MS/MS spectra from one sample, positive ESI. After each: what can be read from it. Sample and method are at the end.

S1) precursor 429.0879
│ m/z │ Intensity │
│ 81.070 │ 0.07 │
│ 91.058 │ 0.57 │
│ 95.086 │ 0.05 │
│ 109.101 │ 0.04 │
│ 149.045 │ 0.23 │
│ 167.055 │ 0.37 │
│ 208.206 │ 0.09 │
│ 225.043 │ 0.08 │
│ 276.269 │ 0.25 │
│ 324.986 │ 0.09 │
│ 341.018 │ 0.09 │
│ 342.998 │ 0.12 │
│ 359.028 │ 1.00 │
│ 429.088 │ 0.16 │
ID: Likely siloxane background ion. Observed at 15.2 min.

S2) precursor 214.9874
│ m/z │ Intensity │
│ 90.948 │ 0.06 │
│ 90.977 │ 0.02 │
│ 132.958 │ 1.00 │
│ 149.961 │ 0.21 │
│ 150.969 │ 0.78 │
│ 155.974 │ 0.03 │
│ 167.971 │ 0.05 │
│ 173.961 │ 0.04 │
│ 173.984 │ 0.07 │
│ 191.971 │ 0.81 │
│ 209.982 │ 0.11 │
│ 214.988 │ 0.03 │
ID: Likely inorganic or metal-containing ion. Observed at 15.6 min.

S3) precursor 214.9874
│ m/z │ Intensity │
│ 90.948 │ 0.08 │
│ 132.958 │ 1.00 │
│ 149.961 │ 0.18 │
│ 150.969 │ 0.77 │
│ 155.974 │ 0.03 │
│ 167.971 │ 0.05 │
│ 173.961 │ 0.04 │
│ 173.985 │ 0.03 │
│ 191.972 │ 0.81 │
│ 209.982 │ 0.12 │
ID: Likely inorganic or metal-containing ion. Observed at 16.9 min.

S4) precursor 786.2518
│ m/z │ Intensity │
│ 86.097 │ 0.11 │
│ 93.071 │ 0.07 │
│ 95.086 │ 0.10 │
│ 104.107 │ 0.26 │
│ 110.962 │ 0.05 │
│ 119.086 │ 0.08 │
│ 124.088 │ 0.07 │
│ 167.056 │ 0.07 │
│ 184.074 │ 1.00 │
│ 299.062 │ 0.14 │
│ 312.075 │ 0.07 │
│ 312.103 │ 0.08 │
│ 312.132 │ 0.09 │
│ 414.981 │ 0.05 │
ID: Fragments with one fitting formula: 104.107 C5H14NO+, 95.086 C7H11+, 86.097 C5H12N+. Formula: undetermined. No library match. Observed at 15.2 min.

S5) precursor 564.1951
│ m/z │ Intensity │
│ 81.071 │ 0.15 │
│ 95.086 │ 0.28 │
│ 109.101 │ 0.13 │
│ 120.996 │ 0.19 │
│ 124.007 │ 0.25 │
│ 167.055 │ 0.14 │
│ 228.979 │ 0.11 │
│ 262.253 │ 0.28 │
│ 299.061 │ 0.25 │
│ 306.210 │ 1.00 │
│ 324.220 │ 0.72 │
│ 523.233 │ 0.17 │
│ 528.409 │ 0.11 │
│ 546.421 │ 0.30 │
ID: Fragments with one fitting formula: 109.101 C8H13+, 95.086 C7H11+, 81.071 C6H9+. Formula: undetermined. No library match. Observed at 15.2 min.

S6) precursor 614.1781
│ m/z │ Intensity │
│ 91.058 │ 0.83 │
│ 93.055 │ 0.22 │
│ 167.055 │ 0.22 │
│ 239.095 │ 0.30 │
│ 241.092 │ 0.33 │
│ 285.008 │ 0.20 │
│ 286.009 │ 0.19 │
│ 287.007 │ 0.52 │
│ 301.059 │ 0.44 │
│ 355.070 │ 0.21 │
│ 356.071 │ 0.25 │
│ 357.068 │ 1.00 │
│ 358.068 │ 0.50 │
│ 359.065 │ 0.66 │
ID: Fragments with one fitting formula: 93.055 C3H9O3+. Formula: undetermined. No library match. Observed at 15.3 min.

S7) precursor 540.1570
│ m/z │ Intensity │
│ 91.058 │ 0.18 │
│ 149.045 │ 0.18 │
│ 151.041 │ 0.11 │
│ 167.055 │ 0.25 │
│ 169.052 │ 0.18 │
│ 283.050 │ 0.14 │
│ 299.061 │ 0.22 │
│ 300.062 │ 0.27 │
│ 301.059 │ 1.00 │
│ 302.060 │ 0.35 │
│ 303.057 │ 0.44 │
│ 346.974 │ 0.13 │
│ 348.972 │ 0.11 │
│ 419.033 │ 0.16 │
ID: Formula: undetermined. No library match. Observed at 15.4 min.

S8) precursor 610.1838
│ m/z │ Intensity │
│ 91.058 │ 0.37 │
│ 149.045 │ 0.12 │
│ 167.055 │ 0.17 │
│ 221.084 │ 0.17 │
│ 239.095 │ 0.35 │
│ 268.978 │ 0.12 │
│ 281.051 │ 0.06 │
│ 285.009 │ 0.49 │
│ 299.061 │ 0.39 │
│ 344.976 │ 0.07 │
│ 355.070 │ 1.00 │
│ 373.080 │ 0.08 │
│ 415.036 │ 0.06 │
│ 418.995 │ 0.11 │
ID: Likely siloxane background ion. Observed at 15.4 min.

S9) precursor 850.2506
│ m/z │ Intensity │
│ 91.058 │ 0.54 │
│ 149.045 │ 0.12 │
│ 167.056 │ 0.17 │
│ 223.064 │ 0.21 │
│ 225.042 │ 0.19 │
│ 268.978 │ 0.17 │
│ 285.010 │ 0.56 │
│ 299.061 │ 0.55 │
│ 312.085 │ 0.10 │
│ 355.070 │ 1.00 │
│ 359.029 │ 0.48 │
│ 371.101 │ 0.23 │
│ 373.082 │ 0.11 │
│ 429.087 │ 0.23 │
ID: Likely siloxane background ion. Observed at 14.3 min.

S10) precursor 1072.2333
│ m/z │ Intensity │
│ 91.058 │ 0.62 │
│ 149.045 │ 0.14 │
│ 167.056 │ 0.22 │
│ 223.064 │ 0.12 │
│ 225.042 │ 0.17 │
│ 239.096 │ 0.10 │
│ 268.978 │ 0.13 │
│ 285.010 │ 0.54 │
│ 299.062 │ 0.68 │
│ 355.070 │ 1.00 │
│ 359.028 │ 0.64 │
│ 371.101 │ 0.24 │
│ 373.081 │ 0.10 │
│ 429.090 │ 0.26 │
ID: Likely siloxane background ion. Observed at 15.3 min.

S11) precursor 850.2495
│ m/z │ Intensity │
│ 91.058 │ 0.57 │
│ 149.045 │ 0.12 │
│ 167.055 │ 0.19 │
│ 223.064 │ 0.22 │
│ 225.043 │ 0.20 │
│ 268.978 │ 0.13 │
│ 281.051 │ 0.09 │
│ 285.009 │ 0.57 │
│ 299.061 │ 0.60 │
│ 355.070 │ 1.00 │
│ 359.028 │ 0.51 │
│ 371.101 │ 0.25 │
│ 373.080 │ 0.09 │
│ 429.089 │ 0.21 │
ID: Likely siloxane background ion. Observed at 15.2 min.

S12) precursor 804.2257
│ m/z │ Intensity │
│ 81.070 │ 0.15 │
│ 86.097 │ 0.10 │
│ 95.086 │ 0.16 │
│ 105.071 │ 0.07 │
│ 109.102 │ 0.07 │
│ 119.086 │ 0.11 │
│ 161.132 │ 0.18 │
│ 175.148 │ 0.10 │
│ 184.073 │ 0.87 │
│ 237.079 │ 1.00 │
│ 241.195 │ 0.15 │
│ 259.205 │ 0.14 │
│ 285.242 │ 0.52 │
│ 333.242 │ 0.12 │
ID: Fragments with one fitting formula: 161.132 C12H17+, 95.086 C7H11+, 81.070 C6H9+. Formula: undetermined. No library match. Observed at 15.2 min.

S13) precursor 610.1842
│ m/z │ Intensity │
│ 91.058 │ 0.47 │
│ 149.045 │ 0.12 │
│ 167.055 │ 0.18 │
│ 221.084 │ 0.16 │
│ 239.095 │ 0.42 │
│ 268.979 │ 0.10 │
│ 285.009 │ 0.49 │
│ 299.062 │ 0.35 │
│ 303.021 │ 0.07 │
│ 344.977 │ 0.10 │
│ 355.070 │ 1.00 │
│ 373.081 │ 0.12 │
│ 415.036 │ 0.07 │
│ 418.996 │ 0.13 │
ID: Likely siloxane background ion. Observed at 14.8 min.

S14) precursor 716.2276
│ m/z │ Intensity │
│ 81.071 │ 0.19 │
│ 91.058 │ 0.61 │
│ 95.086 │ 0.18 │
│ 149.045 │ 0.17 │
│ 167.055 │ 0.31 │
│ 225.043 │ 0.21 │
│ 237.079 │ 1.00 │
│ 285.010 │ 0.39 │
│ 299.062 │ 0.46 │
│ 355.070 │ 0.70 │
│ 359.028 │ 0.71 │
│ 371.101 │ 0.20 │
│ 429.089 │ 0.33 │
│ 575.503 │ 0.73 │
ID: Likely siloxane background ion. Observed at 15.3 min.

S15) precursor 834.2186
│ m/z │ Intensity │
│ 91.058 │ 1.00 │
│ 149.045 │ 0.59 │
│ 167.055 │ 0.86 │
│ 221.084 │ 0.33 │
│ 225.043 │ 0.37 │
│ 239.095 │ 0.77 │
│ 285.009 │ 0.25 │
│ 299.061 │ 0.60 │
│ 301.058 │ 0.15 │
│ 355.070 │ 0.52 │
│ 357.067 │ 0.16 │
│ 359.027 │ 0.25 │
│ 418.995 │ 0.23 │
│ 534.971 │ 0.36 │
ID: Likely siloxane background ion. Observed at 15.3 min.

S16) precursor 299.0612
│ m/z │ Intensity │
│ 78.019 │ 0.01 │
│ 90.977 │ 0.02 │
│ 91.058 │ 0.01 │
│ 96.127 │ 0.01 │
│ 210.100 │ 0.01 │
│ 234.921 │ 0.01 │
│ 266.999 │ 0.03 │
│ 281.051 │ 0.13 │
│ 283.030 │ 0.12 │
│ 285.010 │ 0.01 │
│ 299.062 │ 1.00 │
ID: Likely metal adduct ion. Observed at 15.3 min.

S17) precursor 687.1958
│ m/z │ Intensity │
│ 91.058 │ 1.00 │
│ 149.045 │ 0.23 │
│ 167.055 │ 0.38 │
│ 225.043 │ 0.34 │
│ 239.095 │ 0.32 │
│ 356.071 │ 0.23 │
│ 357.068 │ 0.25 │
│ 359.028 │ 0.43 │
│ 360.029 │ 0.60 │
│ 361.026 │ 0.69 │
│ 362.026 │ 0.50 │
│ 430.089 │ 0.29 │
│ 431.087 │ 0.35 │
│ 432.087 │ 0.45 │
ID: Formula: undetermined. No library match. Observed at 15.2 min.

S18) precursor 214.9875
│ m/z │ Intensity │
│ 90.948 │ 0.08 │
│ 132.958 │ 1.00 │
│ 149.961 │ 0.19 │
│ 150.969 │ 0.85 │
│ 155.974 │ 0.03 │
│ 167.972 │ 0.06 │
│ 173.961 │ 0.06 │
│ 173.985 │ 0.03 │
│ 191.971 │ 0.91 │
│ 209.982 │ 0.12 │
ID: Likely inorganic or metal-containing ion. Observed at 17.3 min.

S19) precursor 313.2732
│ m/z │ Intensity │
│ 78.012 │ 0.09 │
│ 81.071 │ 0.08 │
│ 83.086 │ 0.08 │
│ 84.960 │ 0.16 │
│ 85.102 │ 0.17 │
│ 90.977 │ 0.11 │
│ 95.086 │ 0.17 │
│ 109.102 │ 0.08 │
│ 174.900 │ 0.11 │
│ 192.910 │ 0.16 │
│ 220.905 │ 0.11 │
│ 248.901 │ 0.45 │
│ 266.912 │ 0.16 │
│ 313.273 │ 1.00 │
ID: Composition C19H37O3+; not identified further. This scan alone may not settle the call. Observed at 15.4 min.

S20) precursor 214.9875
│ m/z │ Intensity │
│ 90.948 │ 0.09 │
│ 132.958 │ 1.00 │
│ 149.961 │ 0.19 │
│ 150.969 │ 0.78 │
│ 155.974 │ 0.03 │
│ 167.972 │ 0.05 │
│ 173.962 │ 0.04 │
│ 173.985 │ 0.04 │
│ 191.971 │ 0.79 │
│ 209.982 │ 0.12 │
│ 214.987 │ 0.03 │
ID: Likely inorganic or metal-containing ion. Observed at 16.1 min.

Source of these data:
Acquired on: Q Exactive
Preparation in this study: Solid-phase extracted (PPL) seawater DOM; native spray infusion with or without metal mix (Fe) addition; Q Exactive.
Study design: Surface seawater dissolved organic matter extracts from the California Current Ecosystem were analysed by native electrospray mass spectrometry. Extracts were measured with and without addition of a metal mix to study metal-binding functional metabolomics.
Run type: standard
Treatment: metal mix added
Method: native electrospray, Q Exactive
Data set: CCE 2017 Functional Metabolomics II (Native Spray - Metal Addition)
